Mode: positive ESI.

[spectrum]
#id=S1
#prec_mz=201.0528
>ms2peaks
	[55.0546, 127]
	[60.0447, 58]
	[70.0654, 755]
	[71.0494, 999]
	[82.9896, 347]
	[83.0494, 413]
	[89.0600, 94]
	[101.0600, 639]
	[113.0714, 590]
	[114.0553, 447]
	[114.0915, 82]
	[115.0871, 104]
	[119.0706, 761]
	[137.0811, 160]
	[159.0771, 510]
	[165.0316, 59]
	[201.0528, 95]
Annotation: Small ions: 137.0811 C5H13O4+, 119.0706 C5H11O3+, 114.0553 C5H8NO2+, 113.0714 C5H9N2O+, 101.0600 C5H9O2+, 89.0600 C4H9O2+, 83.0494 C5H7O+, 71.0494 C4H7O+, 70.0654 C4H8N+, 60.0447 C2H6NO+, 55.0546 C4H7+. Possible markers: 70.0654 (proline immonium). RT 6.7 min. Collision energy 40.

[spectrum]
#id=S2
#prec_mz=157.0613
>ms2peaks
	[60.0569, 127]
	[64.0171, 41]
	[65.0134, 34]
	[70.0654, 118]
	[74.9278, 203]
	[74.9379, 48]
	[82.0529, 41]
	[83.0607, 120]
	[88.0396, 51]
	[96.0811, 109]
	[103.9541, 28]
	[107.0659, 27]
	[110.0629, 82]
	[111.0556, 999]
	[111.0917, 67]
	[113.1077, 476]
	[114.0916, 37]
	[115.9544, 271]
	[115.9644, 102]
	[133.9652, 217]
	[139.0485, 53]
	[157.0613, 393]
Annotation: [M+H]+ of C6H8N2O3; best candidate, uncertain: O=C(O)C(O)Cc1c[nH]cn1. The spectrum may be mixed. RT 6.7 min. Collision energy 40.

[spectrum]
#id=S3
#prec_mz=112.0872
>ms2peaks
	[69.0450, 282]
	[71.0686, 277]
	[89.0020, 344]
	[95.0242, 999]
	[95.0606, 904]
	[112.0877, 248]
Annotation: Composition C5H10N3+; not identified further. Possibly formed in the source. RT 6.7 min. Collision energy 40.

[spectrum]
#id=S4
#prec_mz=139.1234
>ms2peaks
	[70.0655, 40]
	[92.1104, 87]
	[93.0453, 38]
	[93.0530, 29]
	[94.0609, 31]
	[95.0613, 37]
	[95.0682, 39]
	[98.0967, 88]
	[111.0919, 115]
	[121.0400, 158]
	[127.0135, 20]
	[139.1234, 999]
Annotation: Composition C8H15N2+; not identified further. The spectrum may be mixed. RT 6.7 min. Collision energy 40.

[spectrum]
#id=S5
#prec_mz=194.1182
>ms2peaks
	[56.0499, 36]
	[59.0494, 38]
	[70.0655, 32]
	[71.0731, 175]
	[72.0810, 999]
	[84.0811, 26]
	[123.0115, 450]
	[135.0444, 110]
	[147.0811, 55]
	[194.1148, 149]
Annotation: Small ions: 72.0810 C4H10N+. The spectrum may be mixed. RT 6.7 min. Collision energy 40.

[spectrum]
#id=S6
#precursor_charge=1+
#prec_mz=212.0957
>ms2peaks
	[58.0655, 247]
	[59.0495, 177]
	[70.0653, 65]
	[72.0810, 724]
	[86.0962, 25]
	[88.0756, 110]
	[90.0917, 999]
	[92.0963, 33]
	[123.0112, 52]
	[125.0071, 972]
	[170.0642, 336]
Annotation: Likely formula C7H17NO4S ([M+H]+, ion C7H18NO4S+). Likely class: Organic sulfonic acids and derivatives. RT 6.7 min. Collision energy 40.
Structure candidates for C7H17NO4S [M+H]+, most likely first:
- C[N+](C)(CCO)CCCS(=O)(=O)[O-] 0.34
- CCN(CCO)CCCS(=O)(=O)O (in silico) 0.04
- other 0.62
Assigned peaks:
- 123.0112 C3H7O3S+
- 90.0917 C4H12NO+
- 88.0756 C4H10NO+
- 72.0810 C4H10N+
- 70.0653 C4H8N+
- 59.0495 C3H7O+
- 58.0655 C3H8N+

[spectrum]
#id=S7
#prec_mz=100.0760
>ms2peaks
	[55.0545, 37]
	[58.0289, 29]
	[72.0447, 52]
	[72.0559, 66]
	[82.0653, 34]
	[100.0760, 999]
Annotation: Composition C5H10NO+; not identified further. RT 6.7 min. Collision energy 40.
Assigned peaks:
- 100.0760 C5H10NO+ (precursor)
- 82.0653 C5H8N+
- 72.0447 C3H6NO+
- 58.0289 C2H4NO+
- 55.0545 C4H7+

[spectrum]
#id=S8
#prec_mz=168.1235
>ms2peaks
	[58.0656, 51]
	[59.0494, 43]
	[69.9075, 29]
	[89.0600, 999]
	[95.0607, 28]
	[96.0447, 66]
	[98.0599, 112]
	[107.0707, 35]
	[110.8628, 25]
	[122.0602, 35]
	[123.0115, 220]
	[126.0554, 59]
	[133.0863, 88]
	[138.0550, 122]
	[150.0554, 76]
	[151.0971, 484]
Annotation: Tentatively Triethylene glycol, OCCOCCOCCO or a related isomer (C6H14O4, [M+NH4]+). Likely class: Organooxygen compounds. RT 6.7 min. Collision energy 40.
Structure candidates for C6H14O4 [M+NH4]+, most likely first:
- Triethylene glycol, OCCOCCOCCO 0.48
- other 0.52
Assigned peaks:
- 151.0971 C6H15O4+
- 133.0863 C6H13O3+
- 89.0600 C4H9O2+
- 59.0494 C3H7O+

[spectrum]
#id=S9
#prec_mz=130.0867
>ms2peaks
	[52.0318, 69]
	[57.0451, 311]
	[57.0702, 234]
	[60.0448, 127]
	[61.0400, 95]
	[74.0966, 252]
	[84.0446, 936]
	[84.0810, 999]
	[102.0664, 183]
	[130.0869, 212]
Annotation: [M+H]+ of C6H11NO2; best candidate, uncertain: cycloleucine, NC1(C(=O)O)CCCC1. The spectrum may be mixed. RT 6.6 min. Collision energy 40.
Structure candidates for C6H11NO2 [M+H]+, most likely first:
- cycloleucine, NC1(C(=O)O)CCCC1 0.52
- other 0.48
Assigned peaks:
- 130.0869 C6H12NO2+ (precursor)
- 84.0810 C5H10N+
- 84.0446 C4H6NO+
- 74.0966 C4H12N+
- 60.0448 C2H6NO+
- 57.0702 C4H9+

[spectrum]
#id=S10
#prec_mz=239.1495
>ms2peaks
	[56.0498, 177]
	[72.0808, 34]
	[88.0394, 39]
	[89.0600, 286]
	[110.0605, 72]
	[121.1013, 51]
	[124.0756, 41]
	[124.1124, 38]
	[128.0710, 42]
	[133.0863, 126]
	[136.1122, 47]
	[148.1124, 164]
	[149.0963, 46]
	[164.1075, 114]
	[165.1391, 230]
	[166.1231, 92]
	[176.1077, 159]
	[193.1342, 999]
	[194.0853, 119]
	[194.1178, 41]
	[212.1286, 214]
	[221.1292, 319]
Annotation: Best ion formula, uncertain: C10H23O6+. A better scan would help confirm this. Some main peaks are unassigned, so the spectrum may be mixed. The spectrum may be mixed. RT 6.6 min. Collision energy 40.

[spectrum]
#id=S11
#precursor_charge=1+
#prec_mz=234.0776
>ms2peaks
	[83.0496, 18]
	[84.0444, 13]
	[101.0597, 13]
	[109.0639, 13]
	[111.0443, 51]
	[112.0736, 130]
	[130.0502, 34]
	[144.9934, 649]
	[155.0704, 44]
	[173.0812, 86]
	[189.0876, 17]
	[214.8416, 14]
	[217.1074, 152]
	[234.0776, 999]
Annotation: Likely formula C7H17NO4S ([M+Na]+, ion C7H17NNaO4S+). Likely class: Organic sulfonic acids and derivatives. RT 6.7 min. Collision energy 40.
Structure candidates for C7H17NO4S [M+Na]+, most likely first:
- C[N+](C)(CCO)CCCS(=O)(=O)[O-] 0.35
- other 0.65
Assigned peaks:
- 234.0776 C7H17NNaO4S+ (precursor)
- 144.9934 C3H6NaO3S+
- 130.0502 C5H8NO3+
- 112.0736 C4H11NNaO+
- 111.0443 C6H7O2+

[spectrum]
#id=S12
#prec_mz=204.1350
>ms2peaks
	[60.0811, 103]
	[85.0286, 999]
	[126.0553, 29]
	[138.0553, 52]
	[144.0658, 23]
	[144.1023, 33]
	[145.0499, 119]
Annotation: Best ion formula, uncertain: C8H18N3O3+. The spectrum may be mixed. RT 6.7 min. Collision energy 40.
Assigned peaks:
- 85.0286 C4H5O2+
- 60.0811 C3H10N+

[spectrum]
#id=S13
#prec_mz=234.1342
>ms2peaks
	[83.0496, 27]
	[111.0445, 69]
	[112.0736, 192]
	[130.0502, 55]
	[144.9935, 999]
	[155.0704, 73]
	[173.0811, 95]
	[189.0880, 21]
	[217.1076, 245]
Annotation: Composition C10H20NO5+; not identified further. The spectrum may be mixed. RT 6.7 min. Collision energy 40.

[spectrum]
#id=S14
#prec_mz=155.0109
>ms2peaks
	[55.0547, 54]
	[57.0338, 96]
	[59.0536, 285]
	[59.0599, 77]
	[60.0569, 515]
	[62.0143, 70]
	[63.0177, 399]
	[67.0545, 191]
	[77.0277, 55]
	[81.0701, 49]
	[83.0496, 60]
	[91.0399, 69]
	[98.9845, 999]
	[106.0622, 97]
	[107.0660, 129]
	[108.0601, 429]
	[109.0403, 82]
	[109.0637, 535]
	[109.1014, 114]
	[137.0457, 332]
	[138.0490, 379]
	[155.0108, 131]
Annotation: Best ion formula, uncertain: C3H8O5P+. This spectrum alone may not be enough to confirm it. Some main peaks are unassigned, so the spectrum may be mixed. The spectrum may be mixed. RT 6.6 min. Collision energy 40.

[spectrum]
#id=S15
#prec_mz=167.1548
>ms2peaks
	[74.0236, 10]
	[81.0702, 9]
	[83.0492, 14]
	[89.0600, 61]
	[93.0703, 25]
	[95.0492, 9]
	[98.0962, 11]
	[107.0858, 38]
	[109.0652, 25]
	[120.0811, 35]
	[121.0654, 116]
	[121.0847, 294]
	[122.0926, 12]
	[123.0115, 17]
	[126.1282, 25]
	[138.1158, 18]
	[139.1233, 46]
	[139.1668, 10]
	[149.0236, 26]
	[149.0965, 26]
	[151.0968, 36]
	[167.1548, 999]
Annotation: Composition C10H19N2+; not identified further. A better scan would help confirm this. RT 6.6 min. Collision energy 40.

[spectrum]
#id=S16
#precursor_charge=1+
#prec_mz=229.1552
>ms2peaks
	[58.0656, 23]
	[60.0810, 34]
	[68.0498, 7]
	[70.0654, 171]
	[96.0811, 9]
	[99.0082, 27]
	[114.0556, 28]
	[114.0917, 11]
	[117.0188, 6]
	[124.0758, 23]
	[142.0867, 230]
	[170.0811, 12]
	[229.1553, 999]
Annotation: [M]+ of C11H21N2O3; best candidate, uncertain: Tmap, CC(C(=O)N1CCCC1C(=O)[O-])[N+](C)(C)C. Likely class: Carboxylic acids and derivatives. RT 6.7 min. Collision energy 40.
Structure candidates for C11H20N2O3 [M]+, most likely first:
- Tmap, CC(C(=O)N1CCCC1C(=O)[O-])[N+](C)(C)C 0.70
- other 0.30
Assigned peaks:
- 229.1553 C11H21N2O3+ (precursor)
- 170.0811 C8H12NO3+
- 142.0867 C7H12NO2+
- 124.0758 C7H10NO+
- 114.0917 C6H12NO+
- 114.0556 C5H8NO2+
- 99.0082 C4H3O3+
- 96.0811 C6H10N+
- 70.0654 C4H8N+
- 60.0810 C3H10N+
- 58.0656 C3H8N+

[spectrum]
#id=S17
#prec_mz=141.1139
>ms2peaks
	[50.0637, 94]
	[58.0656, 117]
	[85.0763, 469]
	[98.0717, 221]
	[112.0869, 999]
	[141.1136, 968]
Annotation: [M+H]+ of C6H12N4; probably Methenamine, C1N2CN3CN1CN(C2)C3 or a near isomer. Likely class: Diazinanes. RT 6.7 min. Collision energy 40.
Structure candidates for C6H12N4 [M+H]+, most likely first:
- Methenamine, C1N2CN3CN1CN(C2)C3 0.45
- other 0.55
Assigned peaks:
- 141.1136 C6H13N4+ (precursor)
- 112.0869 C5H10N3+
- 98.0717 C4H8N3+
- 85.0763 C4H9N2+
- 58.0656 C3H8N+

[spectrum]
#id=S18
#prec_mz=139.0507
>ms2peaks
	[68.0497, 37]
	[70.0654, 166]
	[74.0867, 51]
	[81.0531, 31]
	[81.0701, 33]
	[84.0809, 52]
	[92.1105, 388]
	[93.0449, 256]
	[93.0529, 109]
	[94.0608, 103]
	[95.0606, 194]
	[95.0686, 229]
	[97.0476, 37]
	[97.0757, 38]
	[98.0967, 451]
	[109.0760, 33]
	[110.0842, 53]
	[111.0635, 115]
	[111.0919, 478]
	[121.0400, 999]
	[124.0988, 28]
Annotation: Precursor loses H2O to 121.0400. Small ions: 95.0606 C5H7N2+, 93.0449 C5H5N2+. The spectrum may be mixed. RT 6.7 min. Collision energy 40.

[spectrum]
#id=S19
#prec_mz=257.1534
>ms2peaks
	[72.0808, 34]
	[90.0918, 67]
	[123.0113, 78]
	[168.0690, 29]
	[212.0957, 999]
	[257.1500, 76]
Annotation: Precursor loses C2H7N to 212.0957. Small ions: 90.0918 C4H12NO+. RT 6.6 min. Collision energy 40.

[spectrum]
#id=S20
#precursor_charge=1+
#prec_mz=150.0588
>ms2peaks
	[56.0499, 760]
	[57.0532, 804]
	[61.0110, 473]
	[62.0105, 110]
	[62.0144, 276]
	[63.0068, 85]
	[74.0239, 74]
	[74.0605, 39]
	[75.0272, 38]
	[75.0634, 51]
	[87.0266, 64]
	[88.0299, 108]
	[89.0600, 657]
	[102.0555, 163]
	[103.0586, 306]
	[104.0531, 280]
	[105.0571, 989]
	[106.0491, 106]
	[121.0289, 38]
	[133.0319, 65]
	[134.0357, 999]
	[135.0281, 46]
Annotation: Composition C5H12NO2S+; not identified further. Some main peaks are unassigned, so the spectrum may be mixed. RT 6.6 min. Collision energy 40.

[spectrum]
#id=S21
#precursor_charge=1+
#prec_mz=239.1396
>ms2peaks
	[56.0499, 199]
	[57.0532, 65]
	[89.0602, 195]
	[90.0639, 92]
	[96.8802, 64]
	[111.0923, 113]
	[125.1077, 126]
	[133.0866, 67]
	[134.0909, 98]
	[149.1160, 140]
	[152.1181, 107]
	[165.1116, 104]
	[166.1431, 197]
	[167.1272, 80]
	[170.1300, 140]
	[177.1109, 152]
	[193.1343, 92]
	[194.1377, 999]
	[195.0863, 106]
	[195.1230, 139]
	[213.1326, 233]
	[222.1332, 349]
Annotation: Best ion formula, uncertain: C12H19N2O3+. This spectrum alone may not be enough to confirm it. Some main peaks are unassigned, so the spectrum may be mixed. RT 6.7 min. Collision energy 40.

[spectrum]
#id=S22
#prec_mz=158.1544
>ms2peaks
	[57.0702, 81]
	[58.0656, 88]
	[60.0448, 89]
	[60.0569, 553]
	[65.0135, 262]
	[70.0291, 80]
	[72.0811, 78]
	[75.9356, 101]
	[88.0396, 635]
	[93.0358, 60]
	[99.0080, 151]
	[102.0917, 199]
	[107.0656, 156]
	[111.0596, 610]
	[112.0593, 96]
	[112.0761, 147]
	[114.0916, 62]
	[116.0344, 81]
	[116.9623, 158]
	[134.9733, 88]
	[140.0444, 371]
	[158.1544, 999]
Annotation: Best ion formula, uncertain: C9H20NO+. Some main peaks are unassigned, so the spectrum may be mixed. The spectrum may be mixed. RT 6.7 min. Collision energy 40.

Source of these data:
Acquired on: Thermo Q Exactive HF-X Orbitrap
Sample metadata: method: positive ion data-dependent MS/MS; run type: pooled QC; material: Blood (serum); chromatography: HILIC; SeQuant ZIC- pHILIC (150 x 2.1mm,5um)
Title: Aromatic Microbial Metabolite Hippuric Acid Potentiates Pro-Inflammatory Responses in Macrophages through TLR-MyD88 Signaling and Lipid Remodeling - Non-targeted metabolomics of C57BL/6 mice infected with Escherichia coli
